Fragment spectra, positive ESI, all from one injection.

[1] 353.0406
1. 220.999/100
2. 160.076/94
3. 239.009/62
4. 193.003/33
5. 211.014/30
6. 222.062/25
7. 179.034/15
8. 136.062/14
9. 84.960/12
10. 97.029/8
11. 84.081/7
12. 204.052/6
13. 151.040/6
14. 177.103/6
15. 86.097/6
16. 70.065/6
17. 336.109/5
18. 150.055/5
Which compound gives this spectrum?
Precursor loses C5H8O4 to 220.999. By mass alone: 136.062 C5H6N5+, 97.029 C5H5O2+, 86.097 C5H12N+, 84.081 C5H10N+, 70.065 C4H8N+. tR 0.4 min.

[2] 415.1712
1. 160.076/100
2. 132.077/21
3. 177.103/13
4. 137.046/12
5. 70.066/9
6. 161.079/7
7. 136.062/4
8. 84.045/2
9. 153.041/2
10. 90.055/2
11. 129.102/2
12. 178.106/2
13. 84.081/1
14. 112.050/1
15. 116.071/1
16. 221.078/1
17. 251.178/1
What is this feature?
By mass alone: 137.046 C5H5N4O+, 70.066 C4H8N+. tR 0.4 min.

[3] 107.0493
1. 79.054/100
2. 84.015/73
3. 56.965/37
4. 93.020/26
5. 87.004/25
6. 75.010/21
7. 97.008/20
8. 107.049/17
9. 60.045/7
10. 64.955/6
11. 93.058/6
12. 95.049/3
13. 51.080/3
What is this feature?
Composition C7H7O+; not identified further. Some main peaks are unassigned, so the spectrum may be mixed. tR 0.5 min.

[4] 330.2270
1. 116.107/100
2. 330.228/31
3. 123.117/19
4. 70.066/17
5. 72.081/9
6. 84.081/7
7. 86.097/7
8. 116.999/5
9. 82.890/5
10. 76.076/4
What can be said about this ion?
Ion formula probably C17H32NO5+. tR 2.6 min.
Peaks:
  70.066: C4H8N+
  72.081: C4H10N+
  76.076: C3H10NO+
  84.081: C5H10N+
  86.097: C5H12N+
  116.107: C6H14NO+
  123.117: C9H15+
  330.228: precursor

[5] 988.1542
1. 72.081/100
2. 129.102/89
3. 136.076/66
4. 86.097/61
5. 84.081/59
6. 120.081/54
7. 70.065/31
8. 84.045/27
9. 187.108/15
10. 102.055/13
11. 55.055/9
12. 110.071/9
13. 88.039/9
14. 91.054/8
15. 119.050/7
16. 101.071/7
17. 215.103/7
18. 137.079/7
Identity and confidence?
By mass alone: 136.076 C8H10NO+, 129.102 C6H13N2O+, 120.081 C8H10N+, 110.071 C5H8N3+, 102.055 C4H8NO2+, 101.071 C4H9N2O+, 91.054 C7H7+, 88.039 C3H6NO2+, 86.097 C5H12N+, 84.081 C5H10N+, 84.045 C4H6NO+, 72.081 C4H10N+, 70.065 C4H8N+, 55.055 C4H7+. Possible markers: 136.076 (tyrosine immonium), 120.081 (phenylalanine immonium), 86.097 (leucine or isoleucine immonium). tR 4.4 min.

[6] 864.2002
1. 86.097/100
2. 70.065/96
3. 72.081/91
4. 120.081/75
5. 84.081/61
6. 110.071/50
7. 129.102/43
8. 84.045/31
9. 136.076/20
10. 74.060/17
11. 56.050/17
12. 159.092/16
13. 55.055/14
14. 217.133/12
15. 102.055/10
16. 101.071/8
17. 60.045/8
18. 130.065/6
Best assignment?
By mass alone: 159.092 C10H11N2+, 136.076 C8H10NO+, 130.065 C9H8N+, 129.102 C6H13N2O+, 120.081 C8H10N+, 110.071 C5H8N3+, 102.055 C4H8NO2+, 101.071 C4H9N2O+, 86.097 C5H12N+, 84.081 C5H10N+, 84.045 C4H6NO+, 74.060 C3H8NO+, 72.081 C4H10N+, 70.065 C4H8N+, 60.045 C2H6NO+, 56.050 C3H6N+, 55.055 C4H7+. Possible markers: 159.092 (tryptophan immonium), 136.076 (tyrosine immonium), 120.081 (phenylalanine immonium). tR 4.5 min.

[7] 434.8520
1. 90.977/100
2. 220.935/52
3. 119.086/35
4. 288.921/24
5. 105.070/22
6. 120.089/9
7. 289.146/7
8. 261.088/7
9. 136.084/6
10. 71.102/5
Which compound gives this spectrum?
By mass alone: 119.086 C9H11+, 105.070 C8H9+. tR 5.5 min.

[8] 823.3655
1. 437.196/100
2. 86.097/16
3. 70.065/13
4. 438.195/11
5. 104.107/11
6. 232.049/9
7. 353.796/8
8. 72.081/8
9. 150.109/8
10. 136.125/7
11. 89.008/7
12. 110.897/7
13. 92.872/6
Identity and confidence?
By mass alone: 104.107 C5H14NO+, 86.097 C5H12N+, 72.081 C4H10N+, 70.065 C4H8N+. Possible markers: 86.097 (leucine or isoleucine immonium). tR 5.6 min.

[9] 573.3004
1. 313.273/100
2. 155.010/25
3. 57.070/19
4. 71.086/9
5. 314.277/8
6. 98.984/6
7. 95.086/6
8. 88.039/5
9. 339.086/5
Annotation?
Likely the lipid LPI 16:0 (C25H49O12P, [M+H]+). tR 6.1 min.
Peaks:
  57.070: C4H9+
  71.086: C5H11+
  95.086: C7H11+
  98.984: H4O4P+
  155.010: C3H8O5P+
  313.273: C19H37O3+

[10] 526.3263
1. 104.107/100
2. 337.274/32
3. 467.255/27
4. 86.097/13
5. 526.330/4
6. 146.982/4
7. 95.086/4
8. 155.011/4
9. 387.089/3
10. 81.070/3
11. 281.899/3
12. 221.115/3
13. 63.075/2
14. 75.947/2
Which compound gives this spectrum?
Likely formula C26H50NO6P ([M+Na]+, ion C26H50NNaO6P+). Class: Glycerophospholipids. tR 6.2 min.
Peaks:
  86.097: C5H12N+
  104.107: C5H14NO+
  337.274: C21H37O3+
  467.255: C23H41NaO6P+ (loss of C3H9N)
  526.330: precursor

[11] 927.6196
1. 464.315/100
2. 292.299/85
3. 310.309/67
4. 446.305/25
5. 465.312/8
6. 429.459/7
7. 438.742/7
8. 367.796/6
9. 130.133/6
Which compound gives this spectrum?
Likely the lipid LPE O-18:2 (C23H46NO6P, [2M+H]+). This ion alone may not settle the call. tR 6.5 min.
Peaks:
  292.299: C20H38N+
